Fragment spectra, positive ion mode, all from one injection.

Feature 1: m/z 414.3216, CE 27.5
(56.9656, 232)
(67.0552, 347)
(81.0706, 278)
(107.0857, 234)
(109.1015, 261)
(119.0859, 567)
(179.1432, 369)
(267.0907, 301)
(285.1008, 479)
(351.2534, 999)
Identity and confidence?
Best ion formula, uncertain: C23H44NO5+. Confidence 0.86.
Peaks:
  351.2534 C21H35O4+ (C2H9NO lost)
  179.1432 C12H19O+
  119.0859 C9H11+
  109.1015 C8H13+
  107.0857 C8H11+
  81.0706 C6H9+
  67.0552 C5H7+

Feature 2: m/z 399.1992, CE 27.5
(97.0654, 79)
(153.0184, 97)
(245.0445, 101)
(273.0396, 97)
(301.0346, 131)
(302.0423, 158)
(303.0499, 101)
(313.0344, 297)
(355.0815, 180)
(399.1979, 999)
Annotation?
Small ions: 97.0654 C6H9O+.

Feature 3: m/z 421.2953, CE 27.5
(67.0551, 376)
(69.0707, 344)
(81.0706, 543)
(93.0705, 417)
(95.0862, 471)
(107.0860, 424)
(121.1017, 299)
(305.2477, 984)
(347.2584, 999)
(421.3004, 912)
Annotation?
Small ions: 121.1017 C9H13+, 107.0860 C8H11+, 95.0862 C7H11+, 93.0705 C7H9+.

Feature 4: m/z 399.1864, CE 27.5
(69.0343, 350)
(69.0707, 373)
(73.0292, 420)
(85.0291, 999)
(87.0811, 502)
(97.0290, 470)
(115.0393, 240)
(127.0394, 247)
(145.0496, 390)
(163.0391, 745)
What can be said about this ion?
Best ion formula, uncertain: C16H31O11+. Confidence 0.83.
Peaks:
  163.0391 C9H7O3+
  145.0496 C6H9O4+
  127.0394 C6H7O3+
  115.0393 C5H7O3+
  97.0290 C5H5O2+
  87.0811 C5H11O+
  85.0291 C4H5O2+
  73.0292 C3H5O2+
  69.0707 C5H9+
  69.0343 C4H5O+
Possible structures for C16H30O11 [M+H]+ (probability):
  8% CCCCOC1OC(CO)C(OC2OC(CO)C(O)C(O)C2O)C(O)C1O
  4% CC(O)CC(C)OC1OC(COC2OCC(O)C(O)C2O)C(O)C(O)C1O
  88% none of these

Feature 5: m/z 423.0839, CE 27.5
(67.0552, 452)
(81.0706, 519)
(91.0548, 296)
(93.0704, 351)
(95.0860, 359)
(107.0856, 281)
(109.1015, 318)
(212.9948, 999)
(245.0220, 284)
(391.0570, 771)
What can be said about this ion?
Best ion formula, uncertain: C21H20KO7+. Confidence 0.57.
Peaks:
  245.0220 C11H10KO4+
  212.9948 C10H6KO3+
  109.1015 C8H13+
  107.0856 C8H11+
  95.0860 C7H11+
  93.0704 C7H9+
  91.0548 C7H7+
  81.0706 C6H9+
  67.0552 C5H7+

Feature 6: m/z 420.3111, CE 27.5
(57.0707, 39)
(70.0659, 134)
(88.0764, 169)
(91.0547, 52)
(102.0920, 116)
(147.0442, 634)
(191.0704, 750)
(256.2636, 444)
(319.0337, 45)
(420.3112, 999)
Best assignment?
Best ion formula, uncertain: C25H42NO4+. Confidence 0.68.
Peaks:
  420.3112 C25H42NO4+ (precursor)
  256.2636 C16H34NO+
  191.0704 C11H11O3+
  147.0442 C9H7O2+
  102.0920 C5H12NO+
  91.0547 C7H7+
  88.0764 C4H10NO+
  70.0659 C4H8N+
  57.0707 C4H9+

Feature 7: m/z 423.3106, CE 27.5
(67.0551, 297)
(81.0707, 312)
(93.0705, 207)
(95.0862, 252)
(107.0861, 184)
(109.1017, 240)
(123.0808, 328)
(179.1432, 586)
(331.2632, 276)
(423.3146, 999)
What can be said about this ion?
Small ions: 123.0808 C8H11O+, 109.1017 C8H13+, 107.0861 C8H11+, 95.0862 C7H11+, 93.0705 C7H9+.

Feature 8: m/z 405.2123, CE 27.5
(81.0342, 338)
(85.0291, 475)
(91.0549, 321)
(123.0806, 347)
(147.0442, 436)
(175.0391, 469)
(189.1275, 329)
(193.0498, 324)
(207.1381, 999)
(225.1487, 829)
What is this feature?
Best ion formula, uncertain: C19H33O9+. Confidence 0.59.
Peaks:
  225.1487 C13H21O3+
  207.1381 C13H19O2+
  193.0498 C10H9O4+
  189.1275 C13H17O+
  175.0391 C10H7O3+
  147.0442 C9H7O2+
  123.0806 C8H11O+
  91.0549 C7H7+
  85.0291 C4H5O2+
  81.0342 C5H5O+
Possible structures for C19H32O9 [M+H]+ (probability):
  19% Lauroside B, CC(C=CC1(O)C(CO)CC(=O)CC1(C)C)OC1OC(CO)C(O)C(O)C1O
  13% Breyniaionoside A, CC1CC(=O)CC(C)(C)C1(O)C=CC(CO)OC1OC(CO)C(O)C(O)C1O
  3% CC(O)C=C=C1C(C)(C)CC(O)C(OC2OC(CO)C(O)C(O)C2O)C1(C)O
  65% none of these

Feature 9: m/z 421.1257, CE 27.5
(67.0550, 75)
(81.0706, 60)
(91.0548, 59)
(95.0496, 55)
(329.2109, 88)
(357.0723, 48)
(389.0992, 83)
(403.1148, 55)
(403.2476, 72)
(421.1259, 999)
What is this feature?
Best ion formula, uncertain: C22H22NaO7+. Confidence 0.83.
Peaks:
  421.1259 C22H22NaO7+ (precursor)
  95.0496 C6H7O+
  91.0548 C7H7+
  81.0706 C6H9+
  67.0550 C5H7+

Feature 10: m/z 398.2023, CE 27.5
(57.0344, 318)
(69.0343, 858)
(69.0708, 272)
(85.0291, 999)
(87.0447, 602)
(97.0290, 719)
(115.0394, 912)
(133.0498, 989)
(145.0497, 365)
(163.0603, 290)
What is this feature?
Tentatively 3-Methyl-3-butenyl apiosyl-(1->6)-glucoside, C=C(C)CCOC1OC(COC2OCC(O)(CO)C2O)C(O)C(O)C1O or a related isomer (C16H28O10, [M+NH4]+). Confidence 0.51.
Peaks:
  163.0603 C6H11O5+
  145.0497 C6H9O4+
  133.0498 C5H9O4+
  115.0394 C5H7O3+
  97.0290 C5H5O2+
  87.0447 C4H7O2+
  85.0291 C4H5O2+
  69.0708 C5H9+
  69.0343 C4H5O+
  57.0344 C3H5O+
Possible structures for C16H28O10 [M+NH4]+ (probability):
  10% 3-Methyl-3-butenyl apiosyl-(1->6)-glucoside, C=C(C)CCOC1OC(COC2OCC(O)(CO)C2O)C(O)C(O)C1O
  90% none of these

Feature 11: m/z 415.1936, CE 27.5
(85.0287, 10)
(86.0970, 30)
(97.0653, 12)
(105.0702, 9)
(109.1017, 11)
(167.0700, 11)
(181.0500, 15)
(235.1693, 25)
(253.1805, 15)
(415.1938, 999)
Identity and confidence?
Small ions: 109.1017 C8H13+, 105.0702 C8H9+, 97.0653 C6H9O+, 86.0970 C5H12N+, 85.0287 C4H5O2+.

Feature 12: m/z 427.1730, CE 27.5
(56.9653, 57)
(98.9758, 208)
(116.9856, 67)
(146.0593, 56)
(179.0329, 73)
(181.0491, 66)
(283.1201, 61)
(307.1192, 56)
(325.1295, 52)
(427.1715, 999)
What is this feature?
Unknown.

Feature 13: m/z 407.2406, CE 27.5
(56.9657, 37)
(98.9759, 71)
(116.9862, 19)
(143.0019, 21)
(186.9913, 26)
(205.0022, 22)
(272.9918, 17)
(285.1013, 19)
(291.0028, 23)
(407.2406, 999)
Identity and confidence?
Not annotated.

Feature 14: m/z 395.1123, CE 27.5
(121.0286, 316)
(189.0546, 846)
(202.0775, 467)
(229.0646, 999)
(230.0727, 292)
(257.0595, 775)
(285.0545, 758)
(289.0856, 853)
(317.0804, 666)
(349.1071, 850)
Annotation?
Likely formula C22H18O7 ([M+H]+, ion C22H19O7+). Confidence 0.75.
Peaks:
  349.1071 C21H17O5+ (CH2O2 lost)
  289.0856 C19H13O3+
  230.0727 C17H10O+•
  229.0646 C17H9O+
  202.0775 C16H10+•
  189.0546 C11H9O3+
  121.0286 C7H5O2+

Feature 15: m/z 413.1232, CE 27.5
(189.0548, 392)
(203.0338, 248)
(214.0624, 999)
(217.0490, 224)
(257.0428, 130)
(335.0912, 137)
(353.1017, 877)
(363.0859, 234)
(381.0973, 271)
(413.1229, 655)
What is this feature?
Best ion formula, uncertain: C22H21O8+. Confidence 0.89.
Peaks:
  413.1229 C22H21O8+ (precursor)
  381.0973 C21H17O7+ (CH4O lost)
  353.1017 C20H17O6+ (C2H4O2 lost)
  335.0912 C20H15O5+ (C2H6O3 lost)
  214.0624 C13H10O3+•
  203.0338 C11H7O4+
  189.0548 C11H9O3+

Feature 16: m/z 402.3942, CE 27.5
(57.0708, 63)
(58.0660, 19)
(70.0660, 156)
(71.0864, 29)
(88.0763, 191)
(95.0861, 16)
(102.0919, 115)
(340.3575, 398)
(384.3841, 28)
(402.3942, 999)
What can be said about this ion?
Tentatively 2-[2-(2-hydroxyethoxy)ethyl-octadecylamino]ethanol, CCCCCCCCCCCCCCCCCCN(CCO)CCOCCO or a related isomer (C24H51NO3, [M+H]+). Likely class: Organonitrogen compounds. Confidence 0.63.
Peaks:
  402.3942 C24H52NO3+ (precursor)
  384.3841 C24H50NO2+ (H2O lost)
  340.3575 C22H46NO+ (C2H6O2 lost)
  102.0919 C5H12NO+
  95.0861 C7H11+
  88.0763 C4H10NO+
  71.0864 C5H11+
  70.0660 C4H8N+
  58.0660 C3H8N+
  57.0708 C4H9+
Possible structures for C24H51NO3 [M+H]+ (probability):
  63% 2-[2-(2-hydroxyethoxy)ethyl-octadecylamino]ethanol, CCCCCCCCCCCCCCCCCCN(CCO)CCOCCO
  37% none of these

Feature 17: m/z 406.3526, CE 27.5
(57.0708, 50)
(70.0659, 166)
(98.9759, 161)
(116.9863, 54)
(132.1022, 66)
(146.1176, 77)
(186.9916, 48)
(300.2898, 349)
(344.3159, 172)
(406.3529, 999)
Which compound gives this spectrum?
Likely formula C22H47NO5 ([M+H]+, ion C22H48NO5+). Confidence 0.81.
Peaks:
  406.3529 C22H48NO5+ (precursor)
  344.3159 C20H42NO3+ (C2H6O2 lost)
  300.2898 C18H38NO2+
  146.1176 C7H16NO2+
  132.1022 C6H14NO2+
  70.0659 C4H8N+
  57.0708 C4H9+
Possible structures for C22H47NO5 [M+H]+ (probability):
  21% CCCCCCCCCCCCN(CCOCCO)CCOCCOCCO
  7% 2-amino-12,16-dimethylicosane-3,5,10,14,15-pentol, CCCCC(C)C(O)C(O)CC(C)CC(O)CCCCC(O)CC(O)C(C)N
  72% none of these

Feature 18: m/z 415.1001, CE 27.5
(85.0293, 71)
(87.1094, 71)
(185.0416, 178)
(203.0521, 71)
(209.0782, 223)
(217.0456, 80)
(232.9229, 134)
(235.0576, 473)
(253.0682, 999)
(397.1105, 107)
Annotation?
Best ion formula, uncertain: C19H20NaO9+. Confidence 0.78.
Peaks:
  253.0682 C10H14NaO6+
  235.0576 C10H12NaO5+
  209.0782 C9H14NaO4+
  203.0521 C6H12NaO6+
  185.0416 C6H10NaO5+
  85.0293 C4H5O2+

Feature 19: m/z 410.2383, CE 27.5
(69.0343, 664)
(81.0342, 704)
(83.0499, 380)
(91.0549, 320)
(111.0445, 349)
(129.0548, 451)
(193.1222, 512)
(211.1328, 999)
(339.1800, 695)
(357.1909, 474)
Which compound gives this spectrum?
Best ion formula, uncertain: C18H36NO9+. Confidence 0.59.
Peaks:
  357.1909 C18H29O7+ (2 H2O + NH3 lost)
  339.1800 C18H27O6+ (H9NO3 lost)
  211.1328 C12H19O3+
  193.1222 C12H17O2+
  129.0548 C6H9O3+
  111.0445 C6H7O2+
  91.0549 C7H7+
  83.0499 C5H7O+
  81.0342 C5H5O+
  69.0343 C4H5O+

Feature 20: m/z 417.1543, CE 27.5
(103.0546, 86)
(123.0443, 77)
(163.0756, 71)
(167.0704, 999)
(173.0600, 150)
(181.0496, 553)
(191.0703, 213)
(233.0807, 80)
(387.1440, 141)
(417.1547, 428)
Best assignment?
[M+H-H2O]+ of C22H26O9; best candidate, uncertain: Ciwujiatone, COc1cc(C(=O)C2COC(c3cc(OC)c(O)c(OC)c3)C2CO)cc(OC)c1O. Likely class: Furanoid lignans. Confidence 0.57.
Peaks:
  417.1547 C22H25O8+ (precursor)
  387.1440 C21H23O7+ (CH2O lost)
  233.0807 C13H13O4+
  191.0703 C11H11O3+
  181.0496 C9H9O4+
  173.0600 C11H9O2+
  167.0704 C9H11O3+
  163.0756 C10H11O2+
  123.0443 C7H7O2+
  103.0546 C8H7+
Possible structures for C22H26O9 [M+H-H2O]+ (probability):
  57% Ciwujiatone, COc1cc(C(=O)C2COC(c3cc(OC)c(O)c(OC)c3)C2CO)cc(OC)c1O
  3% COc1cc(C2OCC3C2COC3(O)c2cc(OC)c(O)c(OC)c2)cc(OC)c1O (in silico)
  40% none of these

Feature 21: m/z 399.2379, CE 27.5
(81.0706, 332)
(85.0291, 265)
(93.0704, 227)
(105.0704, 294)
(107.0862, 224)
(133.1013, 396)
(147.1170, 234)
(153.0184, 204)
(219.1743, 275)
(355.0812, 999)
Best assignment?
Likely formula C21H34O7 ([M+H]+, ion C21H35O7+). Confidence 0.72.
Peaks:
  219.1743 C15H23O+
  153.0184 C7H5O4+
  147.1170 C11H15+
  133.1013 C10H13+
  107.0862 C8H11+
  105.0704 C8H9+
  93.0704 C7H9+
  85.0291 C4H5O2+
  81.0706 C6H9+

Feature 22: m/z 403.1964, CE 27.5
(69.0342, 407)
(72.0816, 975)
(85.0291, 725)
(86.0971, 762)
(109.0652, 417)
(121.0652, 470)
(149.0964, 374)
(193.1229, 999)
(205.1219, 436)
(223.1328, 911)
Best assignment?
Mass differences fit C6H12O6 to 223.1328. Small ions: 149.0964 C10H13O+, 121.0652 C8H9O+, 109.0652 C7H9O+, 86.0971 C5H12N+.

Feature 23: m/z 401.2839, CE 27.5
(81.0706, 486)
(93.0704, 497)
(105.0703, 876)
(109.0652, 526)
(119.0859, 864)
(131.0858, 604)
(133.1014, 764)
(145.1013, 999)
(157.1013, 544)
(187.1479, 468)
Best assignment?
Formula candidates: C29H37O+ 0.85. If C29H37O+: fragments: 187.1479 C14H19+, 157.1013 C12H13+, 145.1013 C11H13+, 133.1014 C10H13+, 131.0858 C10H11+, 119.0859 C9H11+, 109.0652 C7H9O+, 105.0703 C8H9+, 93.0704 C7H9+, 81.0706 C6H9+.

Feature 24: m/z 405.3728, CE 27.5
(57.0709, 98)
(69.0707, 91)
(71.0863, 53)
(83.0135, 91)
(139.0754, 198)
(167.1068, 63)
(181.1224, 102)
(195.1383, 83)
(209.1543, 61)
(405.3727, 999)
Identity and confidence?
No annotation.

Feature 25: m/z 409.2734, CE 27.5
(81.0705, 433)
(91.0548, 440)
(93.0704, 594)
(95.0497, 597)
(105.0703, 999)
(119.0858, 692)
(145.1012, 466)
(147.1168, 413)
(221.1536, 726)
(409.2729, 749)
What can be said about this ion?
Likely formula C27H36O3 ([M+H]+, ion C27H37O3+). Likely class: Prenol lipids. Confidence 0.81.
Peaks:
  409.2729 C27H37O3+ (precursor)
  221.1536 C14H21O2+
  147.1168 C11H15+
  145.1012 C11H13+
  119.0858 C9H11+
  105.0703 C8H9+
  95.0497 C6H7O+
  93.0704 C7H9+
  91.0548 C7H7+
  81.0705 C6H9+
Possible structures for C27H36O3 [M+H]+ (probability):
  23% Apo-10'-violaxanthal, CC(C=CC=O)=CC=CC=C(C)C=CC=C(C)C=CC12OC1(C)CC(O)CC2(C)C
  5% CC(C=CC=O)=CC=CC=C(C)C=CC=C(C)C1C=C2C(C)(C)CC(O)CC2(C)O1 (in silico)
  3% CC(=O)CCCC(C)(C)C(=O)C=CC(C)=CC=CC(C)=CC=CC=C(C)C=CC=O
  69% none of these

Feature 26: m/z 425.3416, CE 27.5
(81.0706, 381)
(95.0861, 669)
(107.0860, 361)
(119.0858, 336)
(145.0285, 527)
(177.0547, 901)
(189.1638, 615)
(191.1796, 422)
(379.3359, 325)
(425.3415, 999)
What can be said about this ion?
Ion formula C29H45O2+; adduct and structure open. Confidence 0.90.
Peaks:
  425.3415 C29H45O2+ (precursor)
  379.3359 C28H43+ (CH2O2 lost)
  191.1796 C14H23+
  189.1638 C14H21+
  145.0285 C9H5O2+
  119.0858 C9H11+
  107.0860 C8H11+
  95.0861 C7H11+
  81.0706 C6H9+

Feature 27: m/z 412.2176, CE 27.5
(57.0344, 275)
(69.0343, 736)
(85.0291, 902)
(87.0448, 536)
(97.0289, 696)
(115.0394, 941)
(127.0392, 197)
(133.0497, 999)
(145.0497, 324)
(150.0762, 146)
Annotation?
Tentatively CC(C)=CCCOC1OC(COC2OCC(O)(CO)C2O)C(O)C(O)C1O or a related isomer (C17H30O10, [M+NH4]+). Likely class: Fatty Acyls. Confidence 0.52.
Peaks:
  150.0762 C5H12NO4+
  145.0497 C6H9O4+
  133.0497 C5H9O4+
  127.0392 C6H7O3+
  115.0394 C5H7O3+
  97.0289 C5H5O2+
  87.0448 C4H7O2+
  85.0291 C4H5O2+
  69.0343 C4H5O+
  57.0344 C3H5O+

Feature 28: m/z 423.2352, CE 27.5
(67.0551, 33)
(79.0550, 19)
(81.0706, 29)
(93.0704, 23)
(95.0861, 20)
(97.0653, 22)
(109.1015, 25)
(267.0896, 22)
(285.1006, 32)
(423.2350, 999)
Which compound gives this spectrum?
Best ion formula, uncertain: C21H36NaO7+. Confidence 0.55.
Peaks:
  423.2350 C21H36NaO7+ (precursor)
  109.1015 C8H13+
  97.0653 C6H9O+
  95.0861 C7H11+
  93.0704 C7H9+
  81.0706 C6H9+
  79.0550 C6H7+
  67.0551 C5H7+

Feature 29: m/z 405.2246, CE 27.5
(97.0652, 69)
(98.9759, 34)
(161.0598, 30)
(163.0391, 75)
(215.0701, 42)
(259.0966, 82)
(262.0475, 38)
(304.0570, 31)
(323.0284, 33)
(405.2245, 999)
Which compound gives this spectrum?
Small ions: 97.0652 C6H9O+.

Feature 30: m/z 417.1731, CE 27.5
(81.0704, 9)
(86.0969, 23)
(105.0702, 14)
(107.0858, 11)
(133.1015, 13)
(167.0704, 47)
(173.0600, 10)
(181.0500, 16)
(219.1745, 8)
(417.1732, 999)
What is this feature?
Small ions: 133.1015 C10H13+, 107.0858 C8H11+, 105.0702 C8H9+, 86.0969 C5H12N+, 81.0704 C6H9+.

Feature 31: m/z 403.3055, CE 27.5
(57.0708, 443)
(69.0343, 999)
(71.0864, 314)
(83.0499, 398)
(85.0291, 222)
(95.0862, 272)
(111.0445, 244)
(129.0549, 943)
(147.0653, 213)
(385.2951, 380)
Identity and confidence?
Tentatively Span 40, CCCCCCCCCCCCCCCC(=O)OCC(O)C1OCC(O)C1O or a related isomer (C22H42O6, [M+H]+). Likely class: Fatty Acyls. Confidence 0.66.
Peaks:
  385.2951 C22H41O5+ (H2O lost)
  147.0653 C6H11O4+
  129.0549 C6H9O3+
  111.0445 C6H7O2+
  95.0862 C7H11+
  85.0291 C4H5O2+
  83.0499 C5H7O+
  71.0864 C5H11+
  69.0343 C4H5O+
  57.0708 C4H9+
Possible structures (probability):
  66% Span 40, CCCCCCCCCCCCCCCC(=O)OCC(O)C1OCC(O)C1O as [M+H]+
  7% CCCCCCCCCCCCCCCC(=O)OC(C(O)CO)C(O)C(O)CO as [M+H-H2O]+
  6% CCCCCCCCCCCCCCCC(=O)OC(CO)C(O)C(O)C(O)CO as [M+H-H2O]+
  5% 2,3,4,5,6-pentahydroxyhexyl hexadecanoate, CCCCCCCCCCCCCCCC(=O)OCC(O)C(O)C(O)C(O)CO as [M+H-H2O]+
  4% CCCCCCCCCCCCCCCC(=O)OC(CO)C1OCC(O)C1O as [M+H]+
  12% none of these

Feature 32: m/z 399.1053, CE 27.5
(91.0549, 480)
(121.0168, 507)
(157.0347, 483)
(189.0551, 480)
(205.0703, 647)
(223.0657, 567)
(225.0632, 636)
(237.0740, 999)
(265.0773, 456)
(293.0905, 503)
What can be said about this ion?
Small ions: 91.0549 C7H7+.

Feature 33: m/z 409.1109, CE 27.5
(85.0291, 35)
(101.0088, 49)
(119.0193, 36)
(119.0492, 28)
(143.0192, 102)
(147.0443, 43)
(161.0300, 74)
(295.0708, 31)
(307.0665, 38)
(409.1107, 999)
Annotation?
Small ions: 85.0291 C4H5O2+.

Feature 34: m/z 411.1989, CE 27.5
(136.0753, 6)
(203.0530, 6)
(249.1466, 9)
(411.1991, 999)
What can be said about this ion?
Likely formula C19H32O8 ([M+Na]+, ion C19H32NaO8+). Confidence 0.70.
Peaks:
  411.1991 C19H32NaO8+ (precursor)
  249.1466 C13H22NaO3+
  203.0530 C6H12NaO6+
Possible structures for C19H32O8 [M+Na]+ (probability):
  13% CC1=C(CCC(C)O)C(C)(C)CC(OC2OC(CO)C(O)C(O)C2O)C1=O
  87% none of these

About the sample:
Study organism: Gardenia jasminoides
Acquired on: Q Exactive
Title: Reference metabolome of Gardenia jasminoides, several tissues, redundant spectra removed
